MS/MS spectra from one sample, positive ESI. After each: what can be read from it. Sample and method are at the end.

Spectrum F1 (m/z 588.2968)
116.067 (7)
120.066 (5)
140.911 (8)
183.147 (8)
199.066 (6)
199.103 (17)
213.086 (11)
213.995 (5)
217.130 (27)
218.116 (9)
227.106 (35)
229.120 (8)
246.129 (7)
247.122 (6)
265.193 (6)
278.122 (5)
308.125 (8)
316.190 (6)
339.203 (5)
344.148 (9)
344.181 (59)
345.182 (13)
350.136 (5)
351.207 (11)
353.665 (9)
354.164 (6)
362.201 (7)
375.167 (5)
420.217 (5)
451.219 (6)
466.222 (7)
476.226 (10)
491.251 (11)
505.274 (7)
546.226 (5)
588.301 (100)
C29H42N5O8+; most likely C29H41N5O8 as [M+H]+. No structure assigned. A better scan would help confirm this. Estimated probability 0.86. tR 2.9 min.

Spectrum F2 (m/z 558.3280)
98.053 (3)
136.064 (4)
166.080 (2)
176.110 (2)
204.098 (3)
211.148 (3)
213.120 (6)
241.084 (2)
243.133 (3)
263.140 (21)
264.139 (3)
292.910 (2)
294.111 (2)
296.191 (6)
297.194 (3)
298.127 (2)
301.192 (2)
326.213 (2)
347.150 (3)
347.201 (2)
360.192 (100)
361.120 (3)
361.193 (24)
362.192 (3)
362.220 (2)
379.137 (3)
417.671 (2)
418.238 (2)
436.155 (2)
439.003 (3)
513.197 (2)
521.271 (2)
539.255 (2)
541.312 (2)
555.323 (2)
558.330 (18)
[M+H]+ of C29H43N5O6; probably CC(C)C(N)C(=O)NC(C(=O)N1CCCC1C(=O)N1CCCC1C(=O)NC(Cc1ccccc1)C(=O)O)C(C)C or a near isomer. Likely class: Polypeptides. A better scan would help confirm this. Estimated probability 0.74. tR 3.1 min.
Structure candidates for C29H43N5O6 [M+H]+, most likely first: CC(C)C(N)C(=O)NC(C(=O)N1CCCC1C(=O)N1CCCC1C(=O)NC(Cc1ccccc1)C(=O)O)C(C)C: 74% | something else: 26%

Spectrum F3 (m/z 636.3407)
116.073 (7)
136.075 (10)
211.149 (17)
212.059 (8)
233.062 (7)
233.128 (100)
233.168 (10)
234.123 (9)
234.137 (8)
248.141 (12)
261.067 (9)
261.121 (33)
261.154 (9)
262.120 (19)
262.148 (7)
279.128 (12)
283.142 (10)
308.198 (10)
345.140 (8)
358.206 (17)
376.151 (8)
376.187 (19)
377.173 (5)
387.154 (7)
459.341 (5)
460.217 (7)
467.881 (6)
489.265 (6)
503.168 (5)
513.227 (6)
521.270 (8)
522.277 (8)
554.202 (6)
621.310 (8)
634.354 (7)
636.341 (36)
C34H46N5O7+; most likely C34H45N5O7 as [M+H]+. No structure assigned. A better scan would help confirm this. Estimated probability 0.82. tR 3.2 min.

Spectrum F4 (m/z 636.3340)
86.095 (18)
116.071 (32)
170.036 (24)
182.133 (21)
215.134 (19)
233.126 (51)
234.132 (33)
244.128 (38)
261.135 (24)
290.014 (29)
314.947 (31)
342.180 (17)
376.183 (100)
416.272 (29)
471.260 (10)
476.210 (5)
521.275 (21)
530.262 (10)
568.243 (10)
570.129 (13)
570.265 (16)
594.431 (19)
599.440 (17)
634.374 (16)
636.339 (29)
C34H46N5O7+; most likely C34H45N5O7 as [M+H]+. No structure assigned. A better scan would help confirm this. Estimated probability 0.88. tR 3.2 min.

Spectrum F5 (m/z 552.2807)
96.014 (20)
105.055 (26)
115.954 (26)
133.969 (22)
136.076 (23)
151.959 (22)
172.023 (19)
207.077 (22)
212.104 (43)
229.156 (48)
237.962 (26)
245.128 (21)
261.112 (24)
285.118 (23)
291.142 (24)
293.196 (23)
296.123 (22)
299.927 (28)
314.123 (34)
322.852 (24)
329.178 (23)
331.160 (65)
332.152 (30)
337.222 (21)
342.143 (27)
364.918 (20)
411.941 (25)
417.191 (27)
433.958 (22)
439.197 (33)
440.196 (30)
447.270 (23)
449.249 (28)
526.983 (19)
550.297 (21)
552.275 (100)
C27H39N5NaO6+; most likely C27H39N5O6 as [M+Na]+. No structure assigned. A better scan would help confirm this. Estimated probability 0.72. tR 3.2 min.
Structure candidates for C27H39N5O6 [M+Na]+, most likely first: CCC(C)C(NC(=O)C1CCCN1C(=O)C(Cc1ccccc1)NC(=O)C1CCCN1C(=O)CN)C(=O)O: 35% | CC(C)CC(NC(=O)C1CCCN1C(=O)C(Cc1ccccc1)NC(=O)C1CCCN1C(=O)CN)C(=O)O: 8% | something else: 57%

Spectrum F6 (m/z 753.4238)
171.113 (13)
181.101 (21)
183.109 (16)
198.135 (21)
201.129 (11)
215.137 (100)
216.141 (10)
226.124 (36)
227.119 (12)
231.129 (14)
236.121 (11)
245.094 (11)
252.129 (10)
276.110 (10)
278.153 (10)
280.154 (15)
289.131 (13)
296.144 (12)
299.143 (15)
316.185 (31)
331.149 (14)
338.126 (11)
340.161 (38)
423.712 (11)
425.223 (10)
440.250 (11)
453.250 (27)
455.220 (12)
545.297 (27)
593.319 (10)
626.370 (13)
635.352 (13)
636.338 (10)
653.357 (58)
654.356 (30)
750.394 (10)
No annotation. tR 3.3 min.

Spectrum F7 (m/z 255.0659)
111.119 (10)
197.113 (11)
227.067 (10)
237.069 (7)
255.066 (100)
Ion formula probably C15H11O4+. A better scan would help confirm this. tR 3.4 min.

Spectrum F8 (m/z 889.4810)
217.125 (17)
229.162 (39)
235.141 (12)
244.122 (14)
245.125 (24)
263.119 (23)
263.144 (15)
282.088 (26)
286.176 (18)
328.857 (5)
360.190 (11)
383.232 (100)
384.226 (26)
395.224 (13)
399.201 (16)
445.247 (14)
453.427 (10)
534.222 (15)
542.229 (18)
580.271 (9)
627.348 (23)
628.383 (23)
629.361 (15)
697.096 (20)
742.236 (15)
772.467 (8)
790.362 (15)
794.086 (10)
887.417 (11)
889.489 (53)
Ion formula probably C46H65N8O10+. Estimated probability 0.59. tR 3.6 min.

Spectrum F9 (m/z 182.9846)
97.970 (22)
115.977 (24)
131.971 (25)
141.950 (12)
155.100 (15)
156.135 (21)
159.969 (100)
Reads as inorganic or metal-containing ion. Estimated probability 0.80. tR 3.6 min.

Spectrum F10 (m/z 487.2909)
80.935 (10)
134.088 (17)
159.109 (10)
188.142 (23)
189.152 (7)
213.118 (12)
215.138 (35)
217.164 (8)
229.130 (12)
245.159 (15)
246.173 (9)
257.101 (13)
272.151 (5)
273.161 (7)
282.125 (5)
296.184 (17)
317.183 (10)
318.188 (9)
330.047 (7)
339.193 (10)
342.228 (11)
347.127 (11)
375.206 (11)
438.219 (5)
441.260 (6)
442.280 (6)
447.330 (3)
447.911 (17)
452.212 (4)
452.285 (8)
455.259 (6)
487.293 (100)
Ion formula probably C26H39N4O5+. A better scan would help confirm this. Estimated probability 0.74. tR 3.7 min.

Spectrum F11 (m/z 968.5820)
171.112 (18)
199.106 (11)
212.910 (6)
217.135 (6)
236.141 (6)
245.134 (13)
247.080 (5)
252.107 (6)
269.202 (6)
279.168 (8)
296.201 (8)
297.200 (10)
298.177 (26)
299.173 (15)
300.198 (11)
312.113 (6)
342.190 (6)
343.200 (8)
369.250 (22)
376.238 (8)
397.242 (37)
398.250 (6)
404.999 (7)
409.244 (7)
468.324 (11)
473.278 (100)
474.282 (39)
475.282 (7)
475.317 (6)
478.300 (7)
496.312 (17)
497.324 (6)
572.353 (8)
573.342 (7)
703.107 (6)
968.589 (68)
C49H78N9O11+; most likely C49H77N9O11 as [M+H]+. No structure assigned. A better scan would help confirm this. Estimated probability 0.86. tR 3.9 min.
Structure candidates for C49H77N9O11 [M+H]+, most likely first: CC(C)CC(NC(=O)C(Cc1ccccc1)NC(=O)C1CCCN1C(=O)C1CCCN1C(=O)C(NC(=O)C(NC(=O)C(NC(=O)C1CCCN1C(=O)C(N)C(C)O)C(C)C)C(C)C)C(C)C)C(=O)O: 31% | something else: 69%

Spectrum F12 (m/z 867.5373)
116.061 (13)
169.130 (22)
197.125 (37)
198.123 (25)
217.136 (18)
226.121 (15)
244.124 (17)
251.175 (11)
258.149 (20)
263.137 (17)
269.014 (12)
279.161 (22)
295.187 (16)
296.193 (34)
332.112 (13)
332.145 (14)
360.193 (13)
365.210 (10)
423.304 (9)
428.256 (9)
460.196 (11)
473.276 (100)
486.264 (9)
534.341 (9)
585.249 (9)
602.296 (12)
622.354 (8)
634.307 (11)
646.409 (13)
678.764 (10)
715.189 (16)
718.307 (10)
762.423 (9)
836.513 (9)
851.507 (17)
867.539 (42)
C45H71N8O9+; most likely C45H70N8O9 as [M+H]+. No structure assigned. A better scan would help confirm this. Estimated probability 0.72. tR 3.9 min.

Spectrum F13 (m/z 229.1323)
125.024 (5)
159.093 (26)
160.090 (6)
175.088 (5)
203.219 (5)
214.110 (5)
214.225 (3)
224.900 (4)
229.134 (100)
Ion formula C14H17N2O+; adduct and structure open. A better scan would help confirm this. tR 4.0 min.

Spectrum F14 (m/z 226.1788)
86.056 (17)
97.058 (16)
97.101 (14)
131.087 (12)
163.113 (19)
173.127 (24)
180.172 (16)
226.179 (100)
Neutral losses: CH2O2 to 180.172. Ion formula C13H24NO2+; adduct and structure open. This ion alone may not settle the call. tR 4.1 min.

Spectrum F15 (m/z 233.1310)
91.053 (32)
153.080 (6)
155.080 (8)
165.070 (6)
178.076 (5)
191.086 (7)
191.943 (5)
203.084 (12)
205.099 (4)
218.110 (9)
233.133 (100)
Neutral losses: C2H4 to 205.099, C5H8 to 165.070. Fragment formulas: 203.084 C16H11+, 191.086 C15H11+, 91.053 C7H7+. Ion formula probably C18H17+. Estimated probability 0.82. tR 4.1 min.

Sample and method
Source: Staphylococcus aureus
Mass spectrometer: maXis
Material: bacterial isolate extract
Extract: ethyl acetate/methanol 50/50, SPE Oasis HLB
Clinical group: atopic dermatitis
Title: Staphylococcus aureus with Solid Phase Extraction
Repository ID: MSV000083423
